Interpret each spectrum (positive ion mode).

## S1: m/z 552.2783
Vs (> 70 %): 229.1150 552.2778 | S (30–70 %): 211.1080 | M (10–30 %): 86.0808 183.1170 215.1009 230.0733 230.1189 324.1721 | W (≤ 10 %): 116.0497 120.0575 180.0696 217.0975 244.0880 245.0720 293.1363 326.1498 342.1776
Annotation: Best ion formula, uncertain: C27H39N5NaO6+. Another ion of the same compound would help confirm this. Retention 2.8 min.
Peak assignments: 552.2778 C27H39N5NaO6+ precursor; 245.0720 C16H9N2O+; 230.0733 C6H13N3NaO5+; 183.1170 C14H15+; 116.0497 C8H6N+

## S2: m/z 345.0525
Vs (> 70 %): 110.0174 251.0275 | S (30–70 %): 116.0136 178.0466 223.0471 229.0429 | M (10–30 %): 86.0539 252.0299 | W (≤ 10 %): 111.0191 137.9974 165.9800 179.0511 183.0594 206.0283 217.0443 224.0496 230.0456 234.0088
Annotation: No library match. Candidate ion formulas, none certain: C16H13N2O5S+ (85% of fragment height). Retention 2.6 min.

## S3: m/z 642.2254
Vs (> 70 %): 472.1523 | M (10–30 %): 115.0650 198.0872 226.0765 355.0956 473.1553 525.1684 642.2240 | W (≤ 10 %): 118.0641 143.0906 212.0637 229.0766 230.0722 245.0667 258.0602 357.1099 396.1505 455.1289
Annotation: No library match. Formula: undetermined. Retention 2.4 min.

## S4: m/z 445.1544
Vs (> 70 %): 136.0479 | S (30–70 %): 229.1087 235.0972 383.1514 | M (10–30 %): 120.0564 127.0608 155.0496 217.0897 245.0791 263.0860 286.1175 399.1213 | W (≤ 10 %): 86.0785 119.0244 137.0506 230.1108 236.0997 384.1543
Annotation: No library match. Candidate ion formulas, none certain: C21H25N4O5S+ (91% of fragment height). Retention 2.8 min.

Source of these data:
Source given for the study: Homo sapiens
Instrument: maXis
Preparation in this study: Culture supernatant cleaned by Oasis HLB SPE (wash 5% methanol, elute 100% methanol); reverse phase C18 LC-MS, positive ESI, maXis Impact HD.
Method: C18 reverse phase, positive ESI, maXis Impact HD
Setting: anaerobic
Medium: tryptic soy broth
Extract: SPE, 100% methanol elution
Material: culture supernatant
Strain: Bifidobacterium breve HPH0326
Project: HMP cultures full set
Tags: bacteria, cultures, gut
MassIVE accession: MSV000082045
